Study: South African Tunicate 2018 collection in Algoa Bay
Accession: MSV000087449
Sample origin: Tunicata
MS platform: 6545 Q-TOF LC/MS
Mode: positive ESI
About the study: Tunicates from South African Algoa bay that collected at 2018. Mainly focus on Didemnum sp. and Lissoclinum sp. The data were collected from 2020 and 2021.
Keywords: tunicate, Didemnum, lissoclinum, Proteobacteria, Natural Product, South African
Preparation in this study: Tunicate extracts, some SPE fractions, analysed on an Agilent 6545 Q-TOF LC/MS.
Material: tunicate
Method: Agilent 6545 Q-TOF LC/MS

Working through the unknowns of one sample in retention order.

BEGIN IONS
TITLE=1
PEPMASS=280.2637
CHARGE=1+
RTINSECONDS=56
56.049 28 C3H6N+
57.069 30 C4H9+
58.028 27 C2H4NO+
60.044 28 C2H6NO+
67.053 15 C5H7+
68.058 18
69.051 11
69.070 30 C5H9+
70.065 31 C4H8N+
79.053 52 C6H7+
83.072 19
84.088 26
92.059 29
93.069 100 C7H9+
95.085 89 C7H11+
96.080 41 C6H10N+
97.101 15 C7H13+
98.105 34
105.069 36
107.085 40 C8H11+
109.102 13
111.117 20 C8H15+
114.126 9
119.088 18
123.116 20 C9H15+
133.097 21
135.116 16 C10H15+
144.929 9
147.117 22 C11H15+
154.120 11
163.149 23 C12H19+
207.112 13
229.158 9
238.918 14
244.884 16
280.264 31 C18H34NO+ (precursor)
END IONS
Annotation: Tentatively the lipid FA 18:2 amide (C18H33NO, [M+H]+). (p = 0.61)

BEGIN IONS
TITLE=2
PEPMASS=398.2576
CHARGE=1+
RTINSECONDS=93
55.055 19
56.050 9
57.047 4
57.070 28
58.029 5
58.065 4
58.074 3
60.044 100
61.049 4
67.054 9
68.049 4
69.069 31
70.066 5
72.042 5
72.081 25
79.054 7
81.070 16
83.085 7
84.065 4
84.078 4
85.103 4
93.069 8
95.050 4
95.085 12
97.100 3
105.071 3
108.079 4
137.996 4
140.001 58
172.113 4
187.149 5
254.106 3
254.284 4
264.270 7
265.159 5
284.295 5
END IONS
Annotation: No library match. No formula scored well. Small ions: 95.085 C7H11+, 83.085 C6H11+, 81.070 C6H9+, 79.054 C6H7+, 72.081 C4H10N+, 69.069 C5H9+, 67.054 C5H7+, 60.044 C2H6NO+, 57.070 C4H9+, 56.050 C3H6N+, 55.055 C4H7+.

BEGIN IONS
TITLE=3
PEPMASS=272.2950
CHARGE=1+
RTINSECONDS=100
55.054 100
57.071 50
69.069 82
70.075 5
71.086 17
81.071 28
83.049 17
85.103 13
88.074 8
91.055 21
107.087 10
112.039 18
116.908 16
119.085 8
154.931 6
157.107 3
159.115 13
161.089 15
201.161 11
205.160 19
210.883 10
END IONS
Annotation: Best ion formula, uncertain: C17H38NO+.
